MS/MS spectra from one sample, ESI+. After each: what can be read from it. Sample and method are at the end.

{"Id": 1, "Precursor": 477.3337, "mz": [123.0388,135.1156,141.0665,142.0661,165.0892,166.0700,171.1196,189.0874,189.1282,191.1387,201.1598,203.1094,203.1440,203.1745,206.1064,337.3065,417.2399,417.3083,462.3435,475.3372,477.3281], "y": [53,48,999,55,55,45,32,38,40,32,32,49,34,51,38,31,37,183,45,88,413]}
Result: Tentative composition C27H45N2O5+. This scan alone may not settle the call. RT = 5.4 min.
Annotated peaks: 123.0388 C2H7N2O4+ | 135.1156 C10H15+ | 141.0665 C6H9N2O2+ | 166.0700 C5H12NO5+ | 189.1282 C13H17O+ | 203.1745 C10H23N2O2+ | 417.3083 C25H41N2O3+ | 477.3281 precursor

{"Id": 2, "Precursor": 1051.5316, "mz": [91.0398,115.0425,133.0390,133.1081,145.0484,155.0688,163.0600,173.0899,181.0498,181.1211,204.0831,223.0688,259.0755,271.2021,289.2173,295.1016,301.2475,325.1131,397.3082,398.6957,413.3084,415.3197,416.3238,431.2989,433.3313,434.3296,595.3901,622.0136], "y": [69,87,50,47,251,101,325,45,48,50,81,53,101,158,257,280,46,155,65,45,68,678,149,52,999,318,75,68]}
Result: [M+H]+ of C50H82O23; a weak lead is Gitonin, CC1CCC2(OC1)OC1CC3C4CCC5CC(OC6OC(CO)C(OC7OC(CO)C(O)C(OC8OCC(O)C(O)C8O)C7OC7OC(CO)C(O)C(O)C7O)C(O)C6O)C(O)CC5(C)C4CCC3(C)C1C2C or something close to it. Likely class: Steroids and steroid derivatives. RT = 5.3 min.
Possible structures for C50H82O23 [M+H]+ (probability): Gitonin, CC1CCC2(OC1)OC1CC3C4CCC5CC(OC6OC(CO)C(OC7OC(CO)C(O)C(OC8OCC(O)C(O)C8O)C7OC7OC(CO)C(O)C(O)C7O)C(O)C6O)C(O)CC5(C)C4CCC3(C)C1C2C, p=0.12 | something else, p=0.88
Annotated peaks: 91.0398 C3H7O3+ | 145.0484 C6H9O4+ | 155.0688 C8H11O3+ | 163.0600 C6H11O5+ | 181.0498 C9H9O4+ | 181.1211 C11H17O2+ | 259.0755 C18H11O2+ | 289.2173 C19H29O2+ | 295.1016 C11H19O9+ | 325.1131 C12H21O10+ | 397.3082 C27H41O2+ | 415.3197 C27H43O3+ | 431.2989 C23H43O7+ | 433.3313 C27H45O4+

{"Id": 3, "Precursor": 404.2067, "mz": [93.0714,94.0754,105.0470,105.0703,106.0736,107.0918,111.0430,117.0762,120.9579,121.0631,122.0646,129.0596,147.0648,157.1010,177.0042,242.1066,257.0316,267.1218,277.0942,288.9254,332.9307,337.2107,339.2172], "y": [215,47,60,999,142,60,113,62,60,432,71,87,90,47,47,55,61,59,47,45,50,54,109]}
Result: Tentative composition C23H26N5O2+. This scan alone may not settle the call. RT = 5.4 min.
Possible structures for C23H27N5O3 [M+H-H2O]+ (probability): Prazobind, COc1cc2nc(N3CCN(C(=O)C4=CC5C=CC4CC5)CC3)nc(N)c2cc1OC, p=0.30 | something else, p=0.70
Annotated peaks: 105.0703 C8H9+ | 111.0430 C6H7O2+ | 121.0631 C6H7N3+• | 157.1010 C12H13+ | 267.1218 C15H15N4O+

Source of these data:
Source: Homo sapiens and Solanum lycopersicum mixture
Mass spectrometer: maXis
Preparation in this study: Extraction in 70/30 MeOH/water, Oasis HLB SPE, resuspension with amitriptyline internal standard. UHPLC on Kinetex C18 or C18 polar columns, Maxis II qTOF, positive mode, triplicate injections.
Serum percent: 20
Extract: 70/30 methanol/water, SPE Oasis HLB
Material: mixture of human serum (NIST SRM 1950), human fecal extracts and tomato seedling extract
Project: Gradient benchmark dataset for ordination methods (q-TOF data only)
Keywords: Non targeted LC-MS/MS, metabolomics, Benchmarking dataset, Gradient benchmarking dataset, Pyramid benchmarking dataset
